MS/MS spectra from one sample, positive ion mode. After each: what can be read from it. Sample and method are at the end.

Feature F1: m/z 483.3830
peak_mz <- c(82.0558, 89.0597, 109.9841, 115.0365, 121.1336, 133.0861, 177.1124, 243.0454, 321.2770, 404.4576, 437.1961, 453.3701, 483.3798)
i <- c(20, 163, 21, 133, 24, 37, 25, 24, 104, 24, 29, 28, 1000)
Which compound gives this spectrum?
Tentative composition C30H52NaO3+. This scan alone may not settle the call. Confidence 0.67. Retention 7.7 min.
Peak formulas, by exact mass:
115.0365 C3H8NaO3+
321.2770 C19H38NaO2+ (C11H14O lost)
453.3701 C29H50NaO2+ (CH2O lost)
483.3798 C30H52NaO3+ precursor

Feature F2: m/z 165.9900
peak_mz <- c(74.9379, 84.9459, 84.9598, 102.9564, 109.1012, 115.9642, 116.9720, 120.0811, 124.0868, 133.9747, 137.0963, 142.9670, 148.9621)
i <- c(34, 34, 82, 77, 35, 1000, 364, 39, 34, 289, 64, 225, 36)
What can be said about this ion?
Reads as inorganic or metal-containing ion. Confidence 0.80. Retention 7.8 min.

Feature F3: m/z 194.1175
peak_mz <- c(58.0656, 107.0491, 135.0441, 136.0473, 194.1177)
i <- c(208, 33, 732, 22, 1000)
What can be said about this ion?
[M]+ of C11H16NO2; best candidate, uncertain: (4-carboxyphenyl)methyl-trimethylazanium, C[N+](C)(C)Cc1ccc(C(=O)O)cc1. Confidence 0.58. Retention 7.8 min.
Peak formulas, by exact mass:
58.0656 C3H8N+ (C8H8O2 lost)
107.0491 C7H7O+ (C4H9NO lost)
135.0441 C8H7O2+ (C3H9N lost)
194.1177 C11H16NO2+ precursor
Structure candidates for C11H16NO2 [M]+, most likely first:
(4-carboxyphenyl)methyl-trimethylazanium, C[N+](C)(C)Cc1ccc(C(=O)O)cc1: 0.58
(3-carboxyphenyl)methyl-trimethylazanium, C[N+](C)(C)Cc1cccc(C(=O)O)c1: 0.06
not listed: 0.36

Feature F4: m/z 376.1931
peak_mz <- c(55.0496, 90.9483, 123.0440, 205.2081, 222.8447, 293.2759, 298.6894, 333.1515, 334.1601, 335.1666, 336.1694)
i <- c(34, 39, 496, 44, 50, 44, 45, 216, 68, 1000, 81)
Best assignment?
Tentative formulas, best first: C21H30NO3S+ (61% of fragment height). Top candidate: [M+H]+ of C21H29NO3S. If C21H30NO3S+: main product ions: 335.1666 C19H27O3S+, 333.1515 C19H25O3S+, 123.0440 C7H7O2+. Retention 7.9 min.

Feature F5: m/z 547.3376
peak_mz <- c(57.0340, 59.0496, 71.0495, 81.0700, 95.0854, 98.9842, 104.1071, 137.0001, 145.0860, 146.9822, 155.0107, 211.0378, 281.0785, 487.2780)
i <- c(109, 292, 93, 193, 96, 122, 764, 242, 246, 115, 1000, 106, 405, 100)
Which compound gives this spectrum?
C28H52O8P+; most likely C28H51O8P as [M+H]+. No structure assigned. Class: Glycerophospholipids. Confidence 0.79. Retention 7.9 min.
Peak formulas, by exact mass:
57.0340 C3H5O+
59.0496 C3H7O+
71.0495 C4H7O+
81.0700 C6H9+
95.0854 C7H11+
98.9842 H4O4P+
137.0001 C3H6O4P+
145.0860 C7H13O3+
155.0107 C3H8O5P+
281.0785 C10H18O7P+

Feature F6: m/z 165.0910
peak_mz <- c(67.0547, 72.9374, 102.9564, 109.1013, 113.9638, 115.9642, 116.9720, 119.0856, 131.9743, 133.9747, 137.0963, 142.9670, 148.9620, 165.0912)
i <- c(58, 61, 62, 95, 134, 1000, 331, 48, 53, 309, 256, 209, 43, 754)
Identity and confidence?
Tentative composition C10H13O2+. Much of the strong signal is not assigned to this ion. Retention 7.9 min.

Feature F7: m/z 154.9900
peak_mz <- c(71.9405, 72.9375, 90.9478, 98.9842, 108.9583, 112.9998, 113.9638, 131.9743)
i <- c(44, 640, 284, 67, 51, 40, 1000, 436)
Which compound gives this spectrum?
Reads as inorganic or metal-containing ion. Confidence 0.80. Retention 8.0 min.

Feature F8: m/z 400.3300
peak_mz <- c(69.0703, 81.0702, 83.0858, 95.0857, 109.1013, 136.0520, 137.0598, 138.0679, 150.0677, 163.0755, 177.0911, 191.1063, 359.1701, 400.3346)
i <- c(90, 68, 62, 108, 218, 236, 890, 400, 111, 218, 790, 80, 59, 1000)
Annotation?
Small ions: 109.1013 C8H13+, 95.0857 C7H11+, 83.0858 C6H11+, 81.0702 C6H9+, 69.0703 C5H9+. Retention 8.0 min.

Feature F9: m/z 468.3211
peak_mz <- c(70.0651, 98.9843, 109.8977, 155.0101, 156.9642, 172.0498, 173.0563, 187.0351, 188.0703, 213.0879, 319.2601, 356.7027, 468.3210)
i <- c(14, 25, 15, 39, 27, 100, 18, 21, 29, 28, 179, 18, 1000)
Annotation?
Small ions: 172.0498 C9H6N3O+, 70.0651 C4H8N+. Retention 8.0 min.

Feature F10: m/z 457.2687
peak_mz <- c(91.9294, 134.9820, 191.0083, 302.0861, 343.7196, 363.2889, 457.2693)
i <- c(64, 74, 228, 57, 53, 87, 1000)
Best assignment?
C22H43NaO6P+; most likely C22H43O6P as [M+Na]+. No structure assigned. Confidence 0.82. Retention 8.1 min.
Peak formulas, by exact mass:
134.9820 CH5NaO4P+
191.0083 C4H9NaO5P+
363.2889 C21H40NaO3+ (CH3O3P lost)
457.2693 C22H43NaO6P+ precursor

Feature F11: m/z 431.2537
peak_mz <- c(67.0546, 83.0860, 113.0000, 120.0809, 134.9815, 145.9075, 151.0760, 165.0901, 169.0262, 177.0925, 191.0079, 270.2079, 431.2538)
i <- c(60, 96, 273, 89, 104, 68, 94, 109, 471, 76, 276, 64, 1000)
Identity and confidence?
Small ions: 151.0760 C9H11O2+, 120.0809 C8H10N+, 83.0860 C6H11+, 67.0546 C5H7+. Often a marker: 120.0809 (phenylalanine immonium); isomers are possible. Retention 8.1 min.

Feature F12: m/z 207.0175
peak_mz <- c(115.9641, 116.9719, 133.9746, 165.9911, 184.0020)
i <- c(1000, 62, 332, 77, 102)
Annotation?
Reads as inorganic or metal-containing ion. This scan alone may not settle the call. Confidence 0.78. Retention 8.1 min.

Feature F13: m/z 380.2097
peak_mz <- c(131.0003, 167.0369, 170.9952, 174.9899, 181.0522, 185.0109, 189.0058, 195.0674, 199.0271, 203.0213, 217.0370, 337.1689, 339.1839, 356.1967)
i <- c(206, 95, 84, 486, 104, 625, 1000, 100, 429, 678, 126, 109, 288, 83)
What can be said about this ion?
Reads as metal adduct ion. Confidence 0.87. Retention 8.2 min.

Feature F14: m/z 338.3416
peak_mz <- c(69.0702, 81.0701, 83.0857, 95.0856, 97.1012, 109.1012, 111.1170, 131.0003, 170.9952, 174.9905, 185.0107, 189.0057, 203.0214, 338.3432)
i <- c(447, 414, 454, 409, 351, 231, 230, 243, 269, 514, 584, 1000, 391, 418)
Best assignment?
The ion is C22H44NO+. Retention 8.2 min.

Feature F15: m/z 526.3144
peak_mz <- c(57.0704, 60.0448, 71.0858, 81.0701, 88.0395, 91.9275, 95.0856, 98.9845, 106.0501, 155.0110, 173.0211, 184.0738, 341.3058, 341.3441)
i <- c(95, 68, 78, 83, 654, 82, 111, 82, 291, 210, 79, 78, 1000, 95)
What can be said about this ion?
A weak lead: LPS 18:0, C24H48NO9P, [M+H]+. Confidence 0.67. Retention 8.2 min.
Peak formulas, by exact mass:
57.0704 C4H9+
60.0448 C2H6NO+
71.0858 C5H11+
81.0701 C6H9+
88.0395 C3H6NO2+
95.0856 C7H11+
98.9845 H4O4P+
106.0501 C3H8NO3+
155.0110 C3H8O5P+
173.0211 C3H10O6P+
184.0738 C5H15NO4P+
341.3058 C21H41O3+ (C3H8NO6P lost)

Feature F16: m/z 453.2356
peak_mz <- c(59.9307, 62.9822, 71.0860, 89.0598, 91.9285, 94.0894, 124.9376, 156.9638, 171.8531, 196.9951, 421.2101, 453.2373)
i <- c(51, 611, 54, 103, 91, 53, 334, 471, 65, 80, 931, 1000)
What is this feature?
Tentative composition C22H39NaO6P+. This ion alone may not settle the call. Retention 8.2 min.

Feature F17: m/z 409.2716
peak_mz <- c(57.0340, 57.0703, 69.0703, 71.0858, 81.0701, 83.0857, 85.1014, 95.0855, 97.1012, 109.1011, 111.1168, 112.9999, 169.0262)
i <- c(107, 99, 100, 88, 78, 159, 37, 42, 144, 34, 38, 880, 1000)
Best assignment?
C20H42O6P+; most likely C20H41O6P as [M+H]+. No structure assigned. Confidence 0.90. Retention 8.2 min.
Peak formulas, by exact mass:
57.0340 C3H5O+
57.0703 C4H9+
69.0703 C5H9+
71.0858 C5H11+
81.0701 C6H9+
83.0857 C6H11+
95.0855 C7H11+
97.1012 C7H13+
112.9999 CH6O4P+
169.0262 C4H10O5P+
Structure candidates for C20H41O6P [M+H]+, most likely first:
CCCCCCCCCCCCCCCC1OCC(COP(=O)(O)OC)O1 (in silico): 0.19
not listed: 0.81

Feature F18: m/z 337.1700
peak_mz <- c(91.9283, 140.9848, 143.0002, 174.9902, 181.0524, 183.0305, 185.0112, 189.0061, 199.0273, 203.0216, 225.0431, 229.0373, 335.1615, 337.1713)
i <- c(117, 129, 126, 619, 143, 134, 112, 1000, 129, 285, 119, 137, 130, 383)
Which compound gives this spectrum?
No annotation. Retention 8.2 min.

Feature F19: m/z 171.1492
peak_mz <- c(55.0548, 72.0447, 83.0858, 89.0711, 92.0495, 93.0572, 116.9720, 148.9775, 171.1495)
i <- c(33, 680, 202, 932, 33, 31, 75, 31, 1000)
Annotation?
[M+H]+ of C9H18N2O; best candidate, uncertain: 3-Cyclohexyl-1,1-dimethylurea, CN(C)C(=O)NC1CCCCC1. Confidence 0.58. Retention 8.2 min.
Peak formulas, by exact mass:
72.0447 C3H6NO+ (C6H13N lost)
83.0858 C6H11+ (C3H8N2O lost)
89.0711 C3H9N2O+ (C6H10 lost)
171.1495 C9H19N2O+ precursor
Structure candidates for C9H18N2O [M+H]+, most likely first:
3-Cyclohexyl-1,1-dimethylurea, CN(C)C(=O)NC1CCCCC1: 0.58
not listed: 0.42

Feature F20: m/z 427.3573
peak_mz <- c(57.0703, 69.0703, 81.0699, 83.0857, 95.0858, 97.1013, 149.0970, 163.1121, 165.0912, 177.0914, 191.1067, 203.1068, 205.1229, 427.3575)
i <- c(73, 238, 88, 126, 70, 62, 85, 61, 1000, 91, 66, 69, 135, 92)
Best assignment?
C29H47O2+; most likely C29H46O2 as [M+H]+. No structure assigned. Class: Prenol lipids. Confidence 0.85. Retention 8.3 min.
Peak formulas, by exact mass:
57.0703 C4H9+
69.0703 C5H9+
81.0699 C6H9+
83.0857 C6H11+
95.0858 C7H11+
97.1013 C7H13+
149.0970 C10H13O+
163.1121 C11H15O+
165.0912 C10H13O2+
177.0914 C11H13O2+
191.1067 C12H15O2+
203.1068 C13H15O2+
205.1229 C13H17O2+
427.3575 C29H47O2+ precursor
Structure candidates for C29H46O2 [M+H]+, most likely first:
CC(C)=CCCC(C)=CCCC(C)CCCC1(C)CCc2c(C)c(O)c(C)c(C)c2O1: 0.49
not listed: 0.51

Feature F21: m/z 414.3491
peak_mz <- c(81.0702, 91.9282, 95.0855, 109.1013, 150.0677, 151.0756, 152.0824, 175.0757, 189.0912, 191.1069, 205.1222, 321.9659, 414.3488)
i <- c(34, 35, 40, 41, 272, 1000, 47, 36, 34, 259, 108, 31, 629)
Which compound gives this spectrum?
Tentative formulas, best first: C24H49NO2P+ (80% of fragment height). Retention 8.3 min.

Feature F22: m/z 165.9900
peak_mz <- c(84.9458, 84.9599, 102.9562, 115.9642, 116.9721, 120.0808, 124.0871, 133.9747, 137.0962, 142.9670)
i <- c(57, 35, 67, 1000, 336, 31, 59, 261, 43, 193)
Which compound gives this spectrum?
Reads as inorganic or metal-containing ion. Confidence 0.80. Retention 8.3 min.

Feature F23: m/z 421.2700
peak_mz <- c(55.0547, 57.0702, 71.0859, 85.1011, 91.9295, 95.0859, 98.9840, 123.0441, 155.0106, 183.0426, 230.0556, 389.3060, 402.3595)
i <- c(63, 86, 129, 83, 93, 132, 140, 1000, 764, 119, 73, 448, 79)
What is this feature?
Tentative composition C21H42O6P+. This scan alone may not settle the call. Confidence 0.67. Retention 8.3 min.
Peak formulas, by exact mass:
55.0547 C4H7+
57.0702 C4H9+
71.0859 C5H11+
85.1011 C6H13+
95.0859 C7H11+
98.9840 H4O4P+
123.0441 C7H7O2+
155.0106 C3H8O5P+
183.0426 C5H12O5P+
Structure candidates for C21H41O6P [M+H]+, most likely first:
CPA(18:0/0:0), CCCCCCCCCCCCCCCCCC(=O)OCC1COP(=O)(O)O1: 0.26
not listed: 0.74

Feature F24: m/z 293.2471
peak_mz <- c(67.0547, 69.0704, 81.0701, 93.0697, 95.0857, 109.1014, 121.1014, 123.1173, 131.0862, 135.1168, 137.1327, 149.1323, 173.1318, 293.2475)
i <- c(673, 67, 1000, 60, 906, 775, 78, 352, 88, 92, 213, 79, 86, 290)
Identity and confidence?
A weak lead: FA 18:3 methyl ester, C19H32O2, [M+H]+. Confidence 0.54. Retention 8.3 min.
Peak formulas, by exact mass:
67.0547 C5H7+
69.0704 C5H9+
81.0701 C6H9+
93.0697 C7H9+
95.0857 C7H11+ (C12H22O2 lost)
109.1014 C8H13+ (C11H20O2 lost)
121.1014 C9H13+ (C10H20O2 lost)
123.1173 C9H15+ (C10H18O2 lost)
131.0862 C10H11+ (C9H22O2 lost)
135.1168 C10H15+ (C9H18O2 lost)
137.1327 C10H17+ (C9H16O2 lost)
149.1323 C11H17+ (C8H16O2 lost)
293.2475 C19H33O2+ precursor

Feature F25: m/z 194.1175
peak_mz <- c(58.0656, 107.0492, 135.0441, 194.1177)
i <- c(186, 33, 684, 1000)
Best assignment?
[M]+ of C11H16NO2; best candidate, uncertain: (4-carboxyphenyl)methyl-trimethylazanium, C[N+](C)(C)Cc1ccc(C(=O)O)cc1. Confidence 0.58. Retention 8.3 min.
Peak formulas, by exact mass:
58.0656 C3H8N+ (C8H8O2 lost)
107.0492 C7H7O+ (C4H9NO lost)
135.0441 C8H7O2+ (C3H9N lost)
194.1177 C11H16NO2+ precursor
Structure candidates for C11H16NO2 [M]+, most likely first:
(4-carboxyphenyl)methyl-trimethylazanium, C[N+](C)(C)Cc1ccc(C(=O)O)cc1: 0.58
(3-carboxyphenyl)methyl-trimethylazanium, C[N+](C)(C)Cc1cccc(C(=O)O)c1: 0.06
not listed: 0.36

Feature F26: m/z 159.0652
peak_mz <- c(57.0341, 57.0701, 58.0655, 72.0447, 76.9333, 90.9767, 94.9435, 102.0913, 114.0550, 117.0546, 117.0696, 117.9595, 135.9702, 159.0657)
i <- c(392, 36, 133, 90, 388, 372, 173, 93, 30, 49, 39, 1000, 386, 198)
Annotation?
Reads as inorganic or metal-containing ion. This scan alone may not settle the call. Confidence 0.78. Retention 8.4 min.

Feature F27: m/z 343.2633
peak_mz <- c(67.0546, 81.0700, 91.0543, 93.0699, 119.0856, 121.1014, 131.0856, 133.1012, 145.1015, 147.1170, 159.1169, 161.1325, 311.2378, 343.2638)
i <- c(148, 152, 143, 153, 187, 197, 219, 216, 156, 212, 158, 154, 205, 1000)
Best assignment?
A weak lead: FA 22:6 methyl ester, C23H34O2, [M+H]+. Confidence 0.50. Retention 8.4 min.
Peak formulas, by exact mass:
67.0546 C5H7+
81.0700 C6H9+
91.0543 C7H7+
93.0699 C7H9+
119.0856 C9H11+
121.1014 C9H13+
131.0856 C10H11+
133.1012 C10H13+
145.1015 C11H13+ (C12H22O2 lost)
147.1170 C11H15+ (C12H20O2 lost)
159.1169 C12H15+ (C11H20O2 lost)
161.1325 C12H17+ (C11H18O2 lost)
311.2378 C22H31O+ (CH4O lost)
343.2638 C23H35O2+ precursor

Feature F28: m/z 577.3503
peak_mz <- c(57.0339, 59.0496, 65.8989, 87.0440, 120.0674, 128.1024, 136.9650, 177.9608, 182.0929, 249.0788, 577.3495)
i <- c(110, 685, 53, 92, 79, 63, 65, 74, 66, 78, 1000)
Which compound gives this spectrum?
Small ions: 87.0440 C4H7O2+, 59.0496 C3H7O+, 57.0339 C3H5O+. Retention 8.5 min.

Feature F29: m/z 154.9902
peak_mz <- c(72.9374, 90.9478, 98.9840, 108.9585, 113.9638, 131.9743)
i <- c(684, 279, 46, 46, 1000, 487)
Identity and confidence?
Reads as inorganic or metal-containing ion. Confidence 0.80. Retention 8.5 min.

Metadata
Source: Mus musculus
Mass spectrometer: Q Exactive
This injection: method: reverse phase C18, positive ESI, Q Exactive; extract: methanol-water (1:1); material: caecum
Dataset: ABX 3D Mouse Plates 1-16
MassIVE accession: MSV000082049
